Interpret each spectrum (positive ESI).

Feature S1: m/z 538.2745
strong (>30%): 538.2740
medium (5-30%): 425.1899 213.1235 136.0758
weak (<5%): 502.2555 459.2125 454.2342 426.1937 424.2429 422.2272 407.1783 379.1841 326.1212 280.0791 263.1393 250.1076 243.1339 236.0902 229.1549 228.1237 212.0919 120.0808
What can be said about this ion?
Likely formula C26H39N3O9 ([M+H]+, ion C26H40N3O9+). A better scan would help confirm this. It comes off at 208 s.

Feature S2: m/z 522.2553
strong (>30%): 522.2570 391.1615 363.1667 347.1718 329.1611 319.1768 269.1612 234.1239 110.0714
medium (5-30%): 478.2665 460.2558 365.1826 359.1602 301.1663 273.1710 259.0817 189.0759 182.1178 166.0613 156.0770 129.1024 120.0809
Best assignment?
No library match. No confident formula. Neutral losses: CO2 to 478.2665, C8H13NO5 to 319.1768. Low-mass fragments fit 156.0770 C6H10N3O2+, 110.0714 C5H8N3+. Possible markers: 110.0714 (histidine immonium). It comes off at 208 s.

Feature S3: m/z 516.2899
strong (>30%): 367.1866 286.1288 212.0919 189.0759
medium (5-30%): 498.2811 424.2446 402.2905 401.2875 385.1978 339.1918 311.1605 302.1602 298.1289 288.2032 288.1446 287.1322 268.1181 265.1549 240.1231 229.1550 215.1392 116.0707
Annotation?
Assigned ions: 367.1866 C18H27N2O6+, 286.1288 C13H20NO6+, 189.0759 C8H13O5+. Likely formula C24H41N3O9 ([M+H]+, ion C24H42N3O9+). It comes off at 209 s.

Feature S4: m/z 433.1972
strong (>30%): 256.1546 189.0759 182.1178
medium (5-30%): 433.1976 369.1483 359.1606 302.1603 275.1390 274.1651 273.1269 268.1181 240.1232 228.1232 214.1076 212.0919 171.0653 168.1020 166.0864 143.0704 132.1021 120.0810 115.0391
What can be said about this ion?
Composition C22H29N2O7+; not identified further. A better scan would help confirm this. It comes off at 211 s.

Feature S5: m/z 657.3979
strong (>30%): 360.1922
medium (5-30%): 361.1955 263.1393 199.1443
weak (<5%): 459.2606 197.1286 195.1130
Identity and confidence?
Assigned ions: 360.1922 C19H26N3O4+, 263.1393 C14H19N2O3+, 199.1443 C10H19N2O2+, 197.1286 C10H17N2O2+. Likely CC(C)C(N)C(=O)NC(C(=O)NC(C(=O)N1CCCC1C(=O)N1CCCC1C(=O)NC(Cc1ccccc1)C(=O)O)C(C)C)C(C)C or a close isomer (C34H52N6O7, [M+H]+). It comes off at 212 s.
Ranked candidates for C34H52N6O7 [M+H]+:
- CC(C)C(N)C(=O)NC(C(=O)NC(C(=O)N1CCCC1C(=O)N1CCCC1C(=O)NC(Cc1ccccc1)C(=O)O)C(C)C)C(C)C 72%
- none of these 28%

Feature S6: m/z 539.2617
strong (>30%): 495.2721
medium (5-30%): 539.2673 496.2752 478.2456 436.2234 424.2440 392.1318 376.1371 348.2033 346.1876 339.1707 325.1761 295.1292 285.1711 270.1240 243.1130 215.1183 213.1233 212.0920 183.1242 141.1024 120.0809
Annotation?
Likely formula C27H34N6O6 ([M+H]+, ion C27H35N6O6+). It comes off at 212 s.

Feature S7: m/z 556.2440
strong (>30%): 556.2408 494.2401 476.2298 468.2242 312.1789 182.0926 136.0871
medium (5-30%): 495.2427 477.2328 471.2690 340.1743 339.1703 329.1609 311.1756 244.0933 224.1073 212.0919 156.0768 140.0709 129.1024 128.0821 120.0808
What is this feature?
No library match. No confident formula. Low-mass fragments fit 156.0768 C6H10N3O2+, 140.0709 C7H10NO2+, 136.0871 C7H10N3+, 128.0821 C5H10N3O+. It comes off at 212 s.

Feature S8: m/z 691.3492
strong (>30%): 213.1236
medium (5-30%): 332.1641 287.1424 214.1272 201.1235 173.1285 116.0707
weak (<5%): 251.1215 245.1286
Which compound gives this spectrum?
Ion formula probably C33H51N6O8S+. Likely class: Polypeptides. It comes off at 215 s.

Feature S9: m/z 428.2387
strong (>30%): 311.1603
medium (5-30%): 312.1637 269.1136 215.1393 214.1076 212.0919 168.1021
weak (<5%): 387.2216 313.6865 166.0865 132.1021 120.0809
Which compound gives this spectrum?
Main product ions: 311.1603 C15H23N2O5+, 269.1136 C12H17N2O5+, 215.1393 C10H19N2O3+, 214.1076 C10H16NO4+, 212.0919 C10H14NO4+, 168.1021 C9H14NO2+. Likely formula C20H33N3O7 ([M+H]+, ion C20H34N3O7+). It comes off at 217 s.

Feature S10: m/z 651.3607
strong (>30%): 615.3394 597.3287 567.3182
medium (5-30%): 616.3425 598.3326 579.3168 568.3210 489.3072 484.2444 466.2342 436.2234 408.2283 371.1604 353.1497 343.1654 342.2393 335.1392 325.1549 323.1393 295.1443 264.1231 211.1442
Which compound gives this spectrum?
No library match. No confident formula. Neutral losses: 2 H2O to 615.3394, 3 H2O to 597.3287. It comes off at 218 s.

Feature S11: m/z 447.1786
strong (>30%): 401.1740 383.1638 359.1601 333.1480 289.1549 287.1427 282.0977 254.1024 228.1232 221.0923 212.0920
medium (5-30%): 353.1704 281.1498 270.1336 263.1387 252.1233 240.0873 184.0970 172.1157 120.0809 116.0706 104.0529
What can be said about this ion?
Probably not a sample metabolite as such: calcium adduct ion, CaC15H36N2O8Cl+. It comes off at 218 s.

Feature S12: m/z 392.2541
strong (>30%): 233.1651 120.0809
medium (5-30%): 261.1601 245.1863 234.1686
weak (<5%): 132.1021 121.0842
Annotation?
Tentatively Phe-Leu-Leu, CC(C)CC(NC(=O)C(CC(C)C)NC(=O)C(N)Cc1ccccc1)C(=O)O or a related isomer (C21H33N3O4, [M+H]+). Likely class: Polypeptides. It comes off at 219 s.
Ranked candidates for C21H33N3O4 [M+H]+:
- Phe-Leu-Leu, CC(C)CC(NC(=O)C(CC(C)C)NC(=O)C(N)Cc1ccccc1)C(=O)O 34%
- Phe-Leu-Ile, CCC(C)C(NC(=O)C(CC(C)C)NC(=O)C(N)Cc1ccccc1)C(=O)O 14%
- Phe-Ile-Leu, CCC(C)C(NC(=O)C(N)Cc1ccccc1)C(=O)NC(CC(C)C)C(=O)O 8%
- Phe-Ile-Ile, CCC(C)C(NC(=O)C(NC(=O)C(N)Cc1ccccc1)C(C)CC)C(=O)O 5%
- none of these 39%

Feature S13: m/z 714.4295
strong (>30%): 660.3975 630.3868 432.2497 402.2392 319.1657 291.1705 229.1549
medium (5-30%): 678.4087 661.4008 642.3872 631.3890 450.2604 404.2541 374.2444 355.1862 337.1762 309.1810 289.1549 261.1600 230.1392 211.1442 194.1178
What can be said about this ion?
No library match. No confident formula. Neutral losses: 2 H2O to 678.4087, 3 H2O to 660.3975. It comes off at 220 s.

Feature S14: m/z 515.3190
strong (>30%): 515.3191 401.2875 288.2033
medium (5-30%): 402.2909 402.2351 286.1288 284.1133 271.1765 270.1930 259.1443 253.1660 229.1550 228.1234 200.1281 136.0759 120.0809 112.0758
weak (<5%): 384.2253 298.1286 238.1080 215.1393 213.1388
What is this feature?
Main product ions: 402.2351 C17H32N5O6+, 401.2875 C18H37N6O4+, 288.2033 C12H26N5O3+, 229.1550 C11H21N2O3+. Likely formula C23H42N6O7 ([M+H]+, ion C23H43N6O7+). It comes off at 221 s.

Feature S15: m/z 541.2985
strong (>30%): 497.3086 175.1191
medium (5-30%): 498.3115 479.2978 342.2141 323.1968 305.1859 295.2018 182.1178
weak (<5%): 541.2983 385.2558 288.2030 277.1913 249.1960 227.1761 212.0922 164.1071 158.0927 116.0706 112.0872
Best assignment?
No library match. No confident formula. Neutral losses: CO2 to 497.3086. It comes off at 223 s.

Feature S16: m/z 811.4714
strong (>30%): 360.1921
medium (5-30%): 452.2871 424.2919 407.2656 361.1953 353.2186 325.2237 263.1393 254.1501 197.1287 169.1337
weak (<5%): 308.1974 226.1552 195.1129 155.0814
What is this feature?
Assigned ions: 263.1393 C14H19N2O3+, 254.1501 C12H20N3O3+, 169.1337 C9H17N2O+. Ion formula probably C41H63N8O9+. It comes off at 224 s.

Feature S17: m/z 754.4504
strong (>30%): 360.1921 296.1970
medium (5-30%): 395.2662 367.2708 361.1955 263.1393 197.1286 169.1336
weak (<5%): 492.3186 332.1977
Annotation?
Likely formula C39H59N7O8 ([M+H]+, ion C39H60N7O8+). Likely class: Polypeptides. It comes off at 224 s.
Ranked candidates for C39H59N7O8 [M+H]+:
- CC(C)C(N)C(=O)N1CCCC1C(=O)NC(C(=O)NC(C(=O)N1CCCC1C(=O)N1CCCC1C(=O)NC(Cc1ccccc1)C(=O)O)C(C)C)C(C)C (in silico) 12%
- none of these 88%

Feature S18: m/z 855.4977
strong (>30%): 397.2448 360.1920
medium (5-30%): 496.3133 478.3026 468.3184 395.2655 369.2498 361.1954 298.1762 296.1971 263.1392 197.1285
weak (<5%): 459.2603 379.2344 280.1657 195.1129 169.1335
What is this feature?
Tentatively CC(C)C(NC(=O)C(NC(=O)C1CCCN1C(=O)C(N)C(C)O)C(C)C)C(=O)NC(C(=O)N1CCCC1C(=O)N1CCCC1C(=O)NC(Cc1ccccc1)C(=O)O)C(C)C or a related isomer (C43H66N8O10, [M+H]+). Likely class: Polypeptides. It comes off at 225 s.
Ranked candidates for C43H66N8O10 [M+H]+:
- CC(C)C(NC(=O)C(NC(=O)C1CCCN1C(=O)C(N)C(C)O)C(C)C)C(=O)NC(C(=O)N1CCCC1C(=O)N1CCCC1C(=O)NC(Cc1ccccc1)C(=O)O)C(C)C 63%
- none of these 37%

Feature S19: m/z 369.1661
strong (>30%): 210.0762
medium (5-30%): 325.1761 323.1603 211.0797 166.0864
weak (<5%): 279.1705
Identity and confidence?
Likely formula C17H24N2O7 ([M+H]+, ion C17H25N2O7+). Likely class: Carboxylic acids and derivatives. It comes off at 230 s.

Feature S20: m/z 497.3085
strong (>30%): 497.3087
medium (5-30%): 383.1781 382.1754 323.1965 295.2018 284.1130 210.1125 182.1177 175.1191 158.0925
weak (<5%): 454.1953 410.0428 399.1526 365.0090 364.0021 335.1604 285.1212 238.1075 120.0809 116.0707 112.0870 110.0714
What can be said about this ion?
Ion formula probably C23H41N6O6+. Another ion of the same compound would help confirm this. It comes off at 230 s.

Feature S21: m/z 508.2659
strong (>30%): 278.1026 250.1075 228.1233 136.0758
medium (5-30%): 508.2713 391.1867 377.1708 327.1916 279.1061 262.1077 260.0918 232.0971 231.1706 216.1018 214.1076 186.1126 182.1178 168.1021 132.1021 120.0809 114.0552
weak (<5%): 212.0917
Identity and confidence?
Likely formula C25H37N3O8 ([M+H]+, ion C25H38N3O8+). It comes off at 231 s.

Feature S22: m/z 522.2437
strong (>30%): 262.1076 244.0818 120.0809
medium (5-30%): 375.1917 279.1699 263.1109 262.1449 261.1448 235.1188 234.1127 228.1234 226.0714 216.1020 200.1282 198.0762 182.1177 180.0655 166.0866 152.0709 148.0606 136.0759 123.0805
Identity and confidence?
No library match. Candidate ion formulas, none certain: C25H36N3O9+ (100% of fragment height). Low-mass fragments fit 166.0866 C9H12NO2+, 152.0709 C8H10NO2+, 148.0606 C5H10NO4+, 136.0759 C8H10NO+, 123.0805 C8H11O+. It comes off at 231 s.

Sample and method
Organism or sample type: Chitinophaga sp. CF118
Mass spectrometer: Q Exactive
Study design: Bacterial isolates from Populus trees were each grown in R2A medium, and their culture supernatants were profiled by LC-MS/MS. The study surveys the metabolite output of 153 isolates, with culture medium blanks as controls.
Run details: strain: Chitinophaga sp. CF118; material: culture supernatant; extract: methanol-water (1:1); medium: R2A; method: C18 reverse phase, positive mode, Q Exactive
Dataset: Populus trees 153 microbial isolates
